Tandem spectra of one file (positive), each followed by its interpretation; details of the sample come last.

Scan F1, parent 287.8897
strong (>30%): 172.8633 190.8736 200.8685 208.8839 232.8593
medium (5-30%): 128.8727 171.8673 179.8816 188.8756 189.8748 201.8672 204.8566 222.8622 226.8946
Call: Likely inorganic or metal-containing ion. Retention time: 12.4 min.

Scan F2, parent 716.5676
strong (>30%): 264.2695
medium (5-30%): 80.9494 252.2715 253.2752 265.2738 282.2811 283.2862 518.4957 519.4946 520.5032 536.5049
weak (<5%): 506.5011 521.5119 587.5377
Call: Probably HexCer 34:1;O3, C40H77NO9, as [M+H]+. Retention time: 9.5 min.
Peaks: 252.2715: C17H34N+; 264.2695: C18H34N+; 282.2811: C18H36NO+; 518.4957: C34H64NO2+; 519.4946: C38H63+; 521.5119: C38H65+; 536.5049: C34H66NO3+

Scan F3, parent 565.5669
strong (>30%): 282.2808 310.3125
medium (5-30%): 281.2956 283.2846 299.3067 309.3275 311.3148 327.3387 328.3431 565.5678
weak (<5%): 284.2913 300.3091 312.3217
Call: Likely N-[2-(hexadecanoylamino)ethyl]octadecanamide, CCCCCCCCCCCCCCCCCC(=O)NCCNC(=O)CCCCCCCCCCCCCCC or a close isomer (C36H72N2O2, [M+H]+). Class: Fatty Acyls. Retention time: 9.5 min.
Chance of each structure for C36H72N2O2 [M+H]+: N-[2-(hexadecanoylamino)ethyl]octadecanamide, CCCCCCCCCCCCCCCCCC(=O)NCCNC(=O)CCCCCCCCCCCCCCC (73%); other (27%)
Peaks: 281.2956: C18H37N2+; 282.2808: C18H36NO+; 299.3067: C18H39N2O+; 309.3275: C20H41N2+; 310.3125: C20H40NO+; 327.3387: C20H43N2O+; 565.5678: C36H73N2O2+ (precursor)

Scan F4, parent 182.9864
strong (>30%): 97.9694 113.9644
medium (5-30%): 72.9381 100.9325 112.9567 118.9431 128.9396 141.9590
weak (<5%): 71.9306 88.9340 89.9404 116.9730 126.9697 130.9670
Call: Likely inorganic or metal-containing ion. Retention time: 12.4 min.

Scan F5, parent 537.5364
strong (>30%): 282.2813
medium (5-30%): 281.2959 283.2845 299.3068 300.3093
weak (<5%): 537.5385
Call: [M+H]+ of C34H68N2O2; a weak lead is N-[2-(hexadecanoylamino)ethyl]hexadecanamide, CCCCCCCCCCCCCCCC(=O)NCCNC(=O)CCCCCCCCCCCCCCC or something close to it. Retention time: 11.3 min.
Chance of each structure for C34H68N2O2 [M+H]+: N-[2-(hexadecanoylamino)ethyl]hexadecanamide, CCCCCCCCCCCCCCCC(=O)NCCNC(=O)CCCCCCCCCCCCCCC (68%); other (32%)
Peaks: 281.2959: C18H37N2+; 282.2813: C18H36NO+; 299.3068: C18H39N2O+; 537.5385: C34H69N2O2+ (precursor)

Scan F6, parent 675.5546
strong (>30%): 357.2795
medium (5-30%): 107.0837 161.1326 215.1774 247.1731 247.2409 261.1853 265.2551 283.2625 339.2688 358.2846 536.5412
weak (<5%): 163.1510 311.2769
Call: Ion C42H75O6+, likely [M+H]+ of C42H74O6; structure open. Retention time: 9.5 min.
Chance of each structure for C42H74O6 [M+H]+: CCCCCCC(O)CCCCCCCCCCC(=O)OC1CCC2(C)C(CCC3C2CC(O)C2(C)C(C(C)CCC(=O)O)CCC32)C1 (in silico) (8%); CCCCCCC(O)CCCCCCCCCCC(=O)OC1CCC2(C)C(C1)CC(O)C1C2CCC2(C)C(C(C)CCC(=O)O)CCC12 (in silico) (6%); other (86%)
Peaks: 161.1326: C12H17+; 261.1853: C17H25O2+; 265.2551: C18H33O+; 311.2769: C23H35+; 339.2688: C24H35O+; 357.2795: C24H37O2+

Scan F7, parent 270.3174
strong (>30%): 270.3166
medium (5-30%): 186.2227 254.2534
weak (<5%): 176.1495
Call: Ion formula probably C18H40N+. Class: Organonitrogen compounds. Retention time: 11.2 min.
Peaks: 186.2227: C12H28N+; 270.3166: C18H40N+ (precursor)

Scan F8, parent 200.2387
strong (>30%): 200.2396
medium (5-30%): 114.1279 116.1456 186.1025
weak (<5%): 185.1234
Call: The ion is C13H30N+. This scan alone may not settle the call. Retention time: 12.1 min.

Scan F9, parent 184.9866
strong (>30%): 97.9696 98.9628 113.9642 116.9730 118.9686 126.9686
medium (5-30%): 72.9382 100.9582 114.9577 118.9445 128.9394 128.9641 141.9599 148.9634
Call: Likely inorganic or metal-containing ion. Retention time: 12.2 min.

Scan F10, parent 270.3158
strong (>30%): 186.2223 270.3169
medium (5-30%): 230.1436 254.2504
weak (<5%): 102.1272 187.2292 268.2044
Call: The ion is C18H40N+. This scan alone may not settle the call. Retention time: 12.1 min.
Peaks: 186.2223: C12H28N+; 270.3169: C18H40N+ (precursor)

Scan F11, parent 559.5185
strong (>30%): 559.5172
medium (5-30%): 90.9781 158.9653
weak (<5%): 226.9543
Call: Likely inorganic or metal-containing ion. This scan alone may not settle the call. Retention time: 11.8 min.

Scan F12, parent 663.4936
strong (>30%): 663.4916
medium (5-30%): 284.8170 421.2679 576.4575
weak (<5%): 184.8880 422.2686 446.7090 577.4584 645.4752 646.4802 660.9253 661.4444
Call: [M+Na]+ of C36H68N2O7; a weak lead is CC(C)CCCCCCCCCCCC(=O)OC(CCCCCCCCCCC(C)C)CC(=O)NCC(=O)NC(CO)C(=O)O or something close to it. Retention time: 9.8 min.

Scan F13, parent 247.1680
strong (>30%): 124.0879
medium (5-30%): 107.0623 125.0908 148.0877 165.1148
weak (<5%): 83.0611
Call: Ion formula probably C12H19N6+. Retention time: 12.1 min.
Peaks: 124.0879: C6H10N3+; 148.0877: C8H10N3+; 165.1148: C8H13N4+

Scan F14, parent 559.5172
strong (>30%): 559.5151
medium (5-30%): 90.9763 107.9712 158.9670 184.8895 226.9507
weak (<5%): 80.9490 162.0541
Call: Likely inorganic or metal-containing ion. Retention time: 10.6 min.

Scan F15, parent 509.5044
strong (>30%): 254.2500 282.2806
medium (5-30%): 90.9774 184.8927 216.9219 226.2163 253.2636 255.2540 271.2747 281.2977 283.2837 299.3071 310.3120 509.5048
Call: [M+H]+ of C32H64N2O2; a weak lead is N-[2-(tetradecanoylamino)ethyl]hexadecanamide, CCCCCCCCCCCCCCCC(=O)NCCNC(=O)CCCCCCCCCCCCC or something close to it. Class: Fatty Acyls. Retention time: 10.5 min.
Chance of each structure for C32H64N2O2 [M+H]+: N-[2-(tetradecanoylamino)ethyl]hexadecanamide, CCCCCCCCCCCCCCCC(=O)NCCNC(=O)CCCCCCCCCCCCC (50%); other (50%)
Peaks: 254.2500: C16H32NO+; 271.2747: C16H35N2O+; 281.2977: C18H37N2+; 282.2806: C18H36NO+; 299.3071: C18H39N2O+; 310.3120: C20H40NO+; 509.5048: C32H65N2O2+ (precursor)

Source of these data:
Organism: Homo sapiens
Mass spectrometer: maXis
Preparation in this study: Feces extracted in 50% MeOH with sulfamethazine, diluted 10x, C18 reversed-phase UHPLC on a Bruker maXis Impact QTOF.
Sample metadata: clinical group: HIV infection with opioid and methamphetamine addiction; extract: 50% methanol; treatment: no buffer; method: C18 RP-UHPLC, Bruker maXis Impact; material: feces
Data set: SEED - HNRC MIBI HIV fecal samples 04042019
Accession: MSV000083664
